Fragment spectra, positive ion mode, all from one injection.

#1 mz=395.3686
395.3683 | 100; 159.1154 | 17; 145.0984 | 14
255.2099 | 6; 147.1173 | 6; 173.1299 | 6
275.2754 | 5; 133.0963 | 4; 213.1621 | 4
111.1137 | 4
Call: Ion formula probably C29H47+. A better scan would help confirm this. Retention time: 5.2 min.

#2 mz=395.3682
395.3678 | 100 = precursor; 159.1145 | 15 = C12H15+; 145.0980 | 12
133.0989 | 9 = C10H13+; 147.1150 | 8 = C11H15+; 173.1317 | 6 = C13H17+
255.2086 | 5 = C19H27+; 241.1965 | 4 = C18H25+; 81.0644 | 4
161.1292 | 4
Call: Ion formula probably C29H47+. Likely class: Steroids and steroid derivatives. Estimated probability 0.88. Retention time: 5.1 min.
Structure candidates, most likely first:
- Ikshusterol, CCC(CCC(C)C1CCC2C3C(O)C=C4CC(O)CCC4(C)C3CCC12C)C(C)C as [M+H-2H2O]+: 0.19
- Stigmast-4-ene-3,6-diol, CCC(CCC(C)C1CCC2C3CC(O)C4=CC(O)CCC4(C)C3CCC12C)C(C)C as [M+H-2H2O]+: 0.04
- CCC(CCC(C)C1CCC2C3C=CC4=CC=CCC4(C)C3CCC12C)C(C)C as [M+H]+: 0.04
- something else: 0.73

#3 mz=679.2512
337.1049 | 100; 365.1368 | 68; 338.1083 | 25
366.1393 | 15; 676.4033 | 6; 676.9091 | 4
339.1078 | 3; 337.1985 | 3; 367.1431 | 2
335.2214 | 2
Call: Candidate ion formulas, none certain: C40H39O10+, score 0.17. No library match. Retention time: 4.5 min.

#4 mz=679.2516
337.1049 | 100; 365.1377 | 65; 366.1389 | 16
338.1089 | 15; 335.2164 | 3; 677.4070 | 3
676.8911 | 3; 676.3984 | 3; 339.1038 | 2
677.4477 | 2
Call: Ion formula probably C38H40NaO10+. This ion alone may not settle the call. Estimated probability 0.52. Retention time: 4.5 min.

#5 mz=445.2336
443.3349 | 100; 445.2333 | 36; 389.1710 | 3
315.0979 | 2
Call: The ion is C20H39NaO7P+. This ion alone may not settle the call. Much of the strong signal is not assigned to this ion. Retention time: 5.0 min.

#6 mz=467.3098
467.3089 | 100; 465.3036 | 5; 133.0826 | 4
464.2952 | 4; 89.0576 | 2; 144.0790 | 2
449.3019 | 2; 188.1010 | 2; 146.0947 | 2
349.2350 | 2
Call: Fragments with one fitting formula: 89.0576 C4H9O2+. Commonly read as 89.0576 (polyethylene glycol unit), though other structures fit. Formula: undetermined. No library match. Retention time: 5.1 min.

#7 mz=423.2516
180.9884 | 100 = C4H6O6P+; 237.0517 | 35 = C8H14O6P+; 367.1885 | 20 = C16H32O7P+
293.1156 | 20 = C12H22O6P+; 423.2516 | 19 = precursor; 198.9996 | 18
311.1261 | 18 = C12H24O7P+; 162.9774 | 11 = C4H4O5P+; 349.1782 | 9 = C16H30O6P+
152.9931 | 8 = C3H6O5P+
Call: [M+H]+ of C20H39O7P, probably dibutyl 2-dibutoxyphosphorylbutanedioate, CCCCOC(=O)CC(C(=O)OCCCC)P(=O)(OCCCC)OCCCC. Estimated probability 0.76. Retention time: 4.9 min.
Structure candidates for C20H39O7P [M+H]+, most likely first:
- dibutyl 2-dibutoxyphosphorylbutanedioate, CCCCOC(=O)CC(C(=O)OCCCC)P(=O)(OCCCC)OCCCC: 0.76
- something else: 0.24

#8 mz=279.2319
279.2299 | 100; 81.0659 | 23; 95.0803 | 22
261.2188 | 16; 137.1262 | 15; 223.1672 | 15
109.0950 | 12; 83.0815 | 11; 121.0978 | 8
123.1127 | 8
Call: The ion is C18H31O2+. Retention time: 4.5 min.

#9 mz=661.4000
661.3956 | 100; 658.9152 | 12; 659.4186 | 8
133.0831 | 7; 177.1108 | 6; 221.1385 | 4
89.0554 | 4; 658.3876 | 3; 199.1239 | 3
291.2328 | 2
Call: Ion formula probably C30H61O15+. Retention time: 4.6 min.

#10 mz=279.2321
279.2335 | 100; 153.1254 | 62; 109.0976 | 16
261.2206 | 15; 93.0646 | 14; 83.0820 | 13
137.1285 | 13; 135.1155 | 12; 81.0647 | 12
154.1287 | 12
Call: A weak lead: FA 18:2;O, C18H32O3, [M+H-H2O]+. Retention time: 4.7 min.

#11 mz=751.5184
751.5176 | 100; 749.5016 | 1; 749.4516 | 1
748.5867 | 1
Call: The ion is C37H76NaO13+. This ion alone may not settle the call. Retention time: 4.8 min.

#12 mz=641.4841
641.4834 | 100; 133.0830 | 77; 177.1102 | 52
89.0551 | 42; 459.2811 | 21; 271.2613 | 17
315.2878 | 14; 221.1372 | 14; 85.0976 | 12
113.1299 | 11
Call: Ion formula probably C33H69O11+. A better scan would help confirm this. Retention time: 4.9 min.

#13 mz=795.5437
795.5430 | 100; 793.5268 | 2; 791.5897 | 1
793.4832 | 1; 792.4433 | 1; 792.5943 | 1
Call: Ion formula probably C39H80NaO14+. This ion alone may not settle the call. Retention time: 4.8 min.

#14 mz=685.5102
685.5092 | 100 = precursor; 133.0830 | 63; 177.1110 | 42 = C8H17O4+
89.0554 | 29; 221.1367 | 20 = C10H21O5+; 315.2900 | 15 = C19H39O3+
271.2628 | 14 = C17H35O2+; 503.3087 | 13 = C22H47O12+; 309.1928 | 11
85.0965 | 8
Call: The ion is C35H73O12+. Likely class: Organooxygen compounds. Estimated probability 0.98. Retention time: 4.8 min.

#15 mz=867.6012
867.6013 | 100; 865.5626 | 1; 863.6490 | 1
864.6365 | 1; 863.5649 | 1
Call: Ion formula probably C43H88NaO15+. This ion alone may not settle the call. Retention time: 5.1 min.

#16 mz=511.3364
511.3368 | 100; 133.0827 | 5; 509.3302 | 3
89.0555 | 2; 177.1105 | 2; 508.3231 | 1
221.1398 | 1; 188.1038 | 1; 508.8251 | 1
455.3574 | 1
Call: Ion formula probably C30H48NaO5+. This ion alone may not settle the call. Retention time: 5.1 min.

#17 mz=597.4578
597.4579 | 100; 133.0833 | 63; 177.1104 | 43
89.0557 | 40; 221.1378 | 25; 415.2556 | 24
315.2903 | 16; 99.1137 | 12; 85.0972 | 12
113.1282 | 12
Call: C31H65O10+; most likely C31H64O10 as [M+H]+. No structure assigned. Retention time: 4.9 min.

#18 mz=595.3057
559.2849 | 100 = C38H39O4+; 560.2857 | 24; 577.3024 | 23
592.4154 | 21; 561.2939 | 17; 575.2747 | 16
578.2952 | 14; 395.1995 | 13 = C28H27O2+; 593.2982 | 12
279.1362 | 10 = C19H19O2+
Call: C38H43O6+; most likely C38H42O6 as [M+H]+. No structure assigned. A better scan would help confirm this. Estimated probability 0.70. Retention time: 4.4 min.

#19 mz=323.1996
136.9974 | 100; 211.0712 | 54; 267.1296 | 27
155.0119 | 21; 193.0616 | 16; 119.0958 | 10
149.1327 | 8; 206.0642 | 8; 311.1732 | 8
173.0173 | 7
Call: Ion formula probably C15H32O5P+. A better scan would help confirm this. Much of the strong signal is not assigned to this ion. Retention time: 4.4 min.

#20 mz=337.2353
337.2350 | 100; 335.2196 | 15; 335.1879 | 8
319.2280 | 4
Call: Ion formula probably C20H33O4+. Retention time: 4.4 min.

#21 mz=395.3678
395.3679 | 100 = precursor; 145.0992 | 13 = C11H13+; 159.1145 | 12 = C12H15+
133.0980 | 9; 81.0648 | 7; 147.1152 | 6 = C11H15+
173.1321 | 5 = C13H17+; 255.2104 | 4 = C19H27+; 213.1630 | 4 = C16H21+
241.1963 | 4 = C18H25+
Call: Ion formula probably C29H47+. Likely class: Steroids and steroid derivatives. Estimated probability 0.88. Retention time: 5.2 min.
Structure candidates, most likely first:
- Ikshusterol, CCC(CCC(C)C1CCC2C3C(O)C=C4CC(O)CCC4(C)C3CCC12C)C(C)C as [M+H-2H2O]+: 0.19
- Stigmast-4-ene-3,6-diol, CCC(CCC(C)C1CCC2C3CC(O)C4=CC(O)CCC4(C)C3CCC12C)C(C)C as [M+H-2H2O]+: 0.04
- CCC(CCC(C)C1CCC2C3C=CC4=CC=CCC4(C)C3CCC12C)C(C)C as [M+H]+: 0.04
- something else: 0.73

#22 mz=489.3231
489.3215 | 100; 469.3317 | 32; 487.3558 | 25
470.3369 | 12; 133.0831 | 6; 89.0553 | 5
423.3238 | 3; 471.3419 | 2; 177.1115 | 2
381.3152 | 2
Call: Ion formula probably C29H45O6+. This spectrum alone may not be enough to confirm it. Retention time: 5.1 min.

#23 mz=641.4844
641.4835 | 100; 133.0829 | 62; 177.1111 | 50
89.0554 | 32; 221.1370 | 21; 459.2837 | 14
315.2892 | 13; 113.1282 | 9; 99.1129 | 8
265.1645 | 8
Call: Ion formula probably C33H69O11+. A better scan would help confirm this. Retention time: 4.9 min.

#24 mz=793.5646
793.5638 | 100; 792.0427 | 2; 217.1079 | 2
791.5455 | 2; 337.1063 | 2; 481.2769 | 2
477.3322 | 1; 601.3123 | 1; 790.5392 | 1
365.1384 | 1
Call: Ion formula probably C40H82NaO13+. This ion alone may not settle the call. Retention time: 5.3 min.

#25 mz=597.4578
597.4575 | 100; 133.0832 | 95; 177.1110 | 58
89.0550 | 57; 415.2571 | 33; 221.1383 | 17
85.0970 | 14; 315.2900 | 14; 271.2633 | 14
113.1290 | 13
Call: C31H65O10+; most likely C31H64O10 as [M+H]+. No structure assigned. Retention time: 4.9 min.

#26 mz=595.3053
577.2930 | 100 = C38H41O5+; 559.2828 | 82 = C38H39O4+; 560.2928 | 50
279.1362 | 42 = C19H19O2+; 295.1356 | 40; 578.2992 | 31
593.3409 | 25; 592.4114 | 24; 280.1423 | 16
575.2759 | 16
Call: Ion formula probably C38H43O6+. Estimated probability 0.57. Retention time: 4.5 min.

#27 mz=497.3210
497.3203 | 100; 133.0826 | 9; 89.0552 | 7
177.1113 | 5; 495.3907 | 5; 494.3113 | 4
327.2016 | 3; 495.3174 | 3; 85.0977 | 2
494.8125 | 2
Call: Formula: undetermined. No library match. Retention time: 4.8 min.

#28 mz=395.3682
395.3679 | 100 = precursor; 159.1151 | 11 = C12H15+; 145.0988 | 11 = C11H13+
133.0988 | 7; 147.1146 | 7 = C11H15+; 81.0650 | 6
255.2129 | 4; 173.1314 | 4 = C13H17+; 275.2758 | 4
241.1947 | 3 = C18H25+
Call: Ion formula probably C29H47+. Likely class: Steroids and steroid derivatives. Estimated probability 0.88. Retention time: 5.2 min.
Structure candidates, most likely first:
- Ikshusterol, CCC(CCC(C)C1CCC2C3C(O)C=C4CC(O)CCC4(C)C3CCC12C)C(C)C as [M+H-2H2O]+: 0.19
- Stigmast-4-ene-3,6-diol, CCC(CCC(C)C1CCC2C3CC(O)C4=CC(O)CCC4(C)C3CCC12C)C(C)C as [M+H-2H2O]+: 0.04
- CCC(CCC(C)C1CCC2C3C=CC4=CC=CCC4(C)C3CCC12C)C(C)C as [M+H]+: 0.04
- something else: 0.73

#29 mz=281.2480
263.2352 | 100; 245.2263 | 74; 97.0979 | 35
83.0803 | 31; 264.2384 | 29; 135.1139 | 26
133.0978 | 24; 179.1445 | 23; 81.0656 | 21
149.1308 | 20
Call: The ion is C18H33O2+. A better scan would help confirm this. Retention time: 4.6 min.

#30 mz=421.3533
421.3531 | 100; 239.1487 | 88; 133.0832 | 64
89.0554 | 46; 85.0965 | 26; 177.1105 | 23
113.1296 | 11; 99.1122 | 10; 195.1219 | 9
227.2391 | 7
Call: The ion is C23H49O6+. A better scan would help confirm this. Retention time: 4.9 min.

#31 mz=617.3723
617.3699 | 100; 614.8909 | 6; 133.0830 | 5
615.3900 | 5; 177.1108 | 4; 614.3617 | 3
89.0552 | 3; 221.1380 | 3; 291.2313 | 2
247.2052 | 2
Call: Ion formula probably C28H57O14+. A better scan would help confirm this. Retention time: 4.7 min.

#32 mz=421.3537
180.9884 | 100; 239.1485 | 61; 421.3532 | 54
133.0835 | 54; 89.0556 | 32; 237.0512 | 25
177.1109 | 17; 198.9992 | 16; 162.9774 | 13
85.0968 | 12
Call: The ion is C23H49O6+. A better scan would help confirm this. Much of the strong signal is not assigned to this ion. Retention time: 4.9 min.

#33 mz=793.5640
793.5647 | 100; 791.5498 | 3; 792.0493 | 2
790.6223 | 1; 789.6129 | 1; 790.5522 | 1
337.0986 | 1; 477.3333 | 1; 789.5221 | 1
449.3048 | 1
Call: Ion formula probably C40H82NaO13+. This ion alone may not settle the call. Retention time: 5.3 min.

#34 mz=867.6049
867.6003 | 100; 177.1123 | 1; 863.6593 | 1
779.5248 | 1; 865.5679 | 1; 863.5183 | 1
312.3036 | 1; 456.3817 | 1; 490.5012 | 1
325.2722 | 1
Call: Ion formula probably C43H88NaO15+. This ion alone may not settle the call. Retention time: 5.1 min.

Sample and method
Organism or sample type: Homo sapiens
Mass spectrometer: maXis
Study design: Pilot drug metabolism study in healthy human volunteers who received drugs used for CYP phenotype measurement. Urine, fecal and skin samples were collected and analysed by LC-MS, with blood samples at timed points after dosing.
Clinical group: healthy
Material: skin
Data set: DrugMetabolism
MassIVE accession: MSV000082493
